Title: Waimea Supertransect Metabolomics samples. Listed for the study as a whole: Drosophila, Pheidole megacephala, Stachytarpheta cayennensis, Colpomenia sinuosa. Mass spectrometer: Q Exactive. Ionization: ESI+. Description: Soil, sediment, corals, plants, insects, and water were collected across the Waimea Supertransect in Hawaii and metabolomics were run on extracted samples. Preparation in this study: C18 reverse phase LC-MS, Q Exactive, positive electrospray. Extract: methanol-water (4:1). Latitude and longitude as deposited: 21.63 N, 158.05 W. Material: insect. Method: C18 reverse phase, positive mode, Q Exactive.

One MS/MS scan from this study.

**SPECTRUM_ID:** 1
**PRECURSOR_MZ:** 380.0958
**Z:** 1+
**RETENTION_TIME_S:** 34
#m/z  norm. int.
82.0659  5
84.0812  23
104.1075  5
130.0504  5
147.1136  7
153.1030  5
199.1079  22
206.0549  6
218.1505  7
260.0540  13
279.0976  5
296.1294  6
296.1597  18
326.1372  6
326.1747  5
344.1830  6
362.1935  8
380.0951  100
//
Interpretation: Ion formula probably C12H23KNO10+. This ion alone may not settle the call.
